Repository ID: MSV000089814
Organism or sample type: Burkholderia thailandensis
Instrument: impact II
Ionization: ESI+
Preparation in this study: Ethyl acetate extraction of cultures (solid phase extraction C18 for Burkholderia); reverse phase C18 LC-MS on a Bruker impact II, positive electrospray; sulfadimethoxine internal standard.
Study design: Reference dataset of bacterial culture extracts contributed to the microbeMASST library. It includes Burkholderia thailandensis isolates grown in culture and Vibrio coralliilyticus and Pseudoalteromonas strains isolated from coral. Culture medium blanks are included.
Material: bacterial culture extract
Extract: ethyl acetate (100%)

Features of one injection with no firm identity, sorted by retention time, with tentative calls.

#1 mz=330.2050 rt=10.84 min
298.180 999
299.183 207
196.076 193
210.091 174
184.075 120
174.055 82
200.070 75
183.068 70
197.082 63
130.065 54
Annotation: Tentative composition C20H28NO3+.
Ranked candidates for C20H27NO3 [M+H]+: CCCCCCCCCc1[nH]c2ccccc2c(=O)c1C(=O)OC (in silico) 0.07; CCCCCCCCCC(=O)c1c(C(=O)OC)[nH]c2ccccc12 (in silico) 0.05; other 0.88
Annotated peaks: 130.065 C9H8N+; 174.055 C10H8NO2+ loss of C10H20O; 184.075 C12H10NO+ loss of C8H18O2; 200.070 C12H10NO2+ loss of C8H18O; 298.180 C19H24NO2+ loss of CH4O

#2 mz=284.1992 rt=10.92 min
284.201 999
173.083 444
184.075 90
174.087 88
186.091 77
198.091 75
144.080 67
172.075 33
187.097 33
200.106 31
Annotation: Tentatively 3-methyl-2-[(E)-non-2-enyl]-1H-quinolin-4-one, CCCCCCC=CCc1[nH]c2ccccc2c(=O)c1C (C19H25NO, [M+H]+). Likely class: Quinolines and derivatives.
Ranked candidates for C19H25NO [M+H]+: 3-methyl-2-[(E)-non-2-enyl]-1H-quinolin-4-one, CCCCCCC=CCc1[nH]c2ccccc2c(=O)c1C 0.62; 2-methyl-3-[(Z)-non-2-enyl]-1H-quinolin-4-one, CCCCCCC=CCc1c(C)[nH]c2ccccc2c1=O 0.06; other 0.32
Annotated peaks: 144.080 C10H10N+ loss of C9H16O; 172.075 C11H10NO+ loss of C8H16; 173.083 C11H11NO+•; 184.075 C12H10NO+ loss of C7H16; 186.091 C12H12NO+ loss of C7H14; 198.091 C13H12NO+ loss of C6H14; 200.106 C13H14NO+ loss of C6H12; 284.201 precursor

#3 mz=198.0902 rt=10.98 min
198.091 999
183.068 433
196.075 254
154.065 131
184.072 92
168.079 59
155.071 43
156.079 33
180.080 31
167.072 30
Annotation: Likely formula C13H11NO ([M+H]+, ion C13H12NO+).
Annotated peaks: 154.065 C11H8N+ loss of C2H4O; 156.079 C11H10N+ loss of C2H2O; 180.080 C13H10N+ loss of H2O; 183.068 C12H9NO+•; 198.091 precursor

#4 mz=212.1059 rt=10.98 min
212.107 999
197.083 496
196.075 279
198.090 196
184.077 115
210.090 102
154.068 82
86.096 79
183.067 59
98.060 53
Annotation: Likely formula C14H13NO ([M+H]+, ion C14H14NO+).
Annotated peaks: 98.060 C5H8NO+ loss of C9H6; 183.067 C12H9NO+•; 196.075 C13H10NO+ loss of CH4; 197.083 C13H11NO+•; 212.107 precursor

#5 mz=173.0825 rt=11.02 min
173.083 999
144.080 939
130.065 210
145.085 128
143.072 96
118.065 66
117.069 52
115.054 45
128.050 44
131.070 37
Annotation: Mass differences fit CH2O to 143.072. Small ions: 144.080 C10H10N+, 130.065 C9H8N+, 118.065 C8H8N+. Possible markers: 130.065 (indole methylene).

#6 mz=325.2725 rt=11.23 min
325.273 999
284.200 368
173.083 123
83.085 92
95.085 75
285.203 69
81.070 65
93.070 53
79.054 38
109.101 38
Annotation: Small ions: 109.101 C8H13+, 93.070 C7H9+, 81.070 C6H9+, 79.054 C6H7+.

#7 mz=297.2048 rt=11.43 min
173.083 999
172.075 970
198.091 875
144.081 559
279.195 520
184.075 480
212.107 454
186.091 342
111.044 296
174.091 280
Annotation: Mass differences fit H2O to 279.195. Small ions: 144.081 C10H10N+, 111.044 C6H7O2+.

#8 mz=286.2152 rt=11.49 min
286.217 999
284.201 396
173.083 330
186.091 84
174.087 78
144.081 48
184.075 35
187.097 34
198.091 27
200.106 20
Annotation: [M+H]+ of C19H27NO, probably HMNQ, CCCCCCCCCc1[nH]c2ccccc2c(=O)c1C.
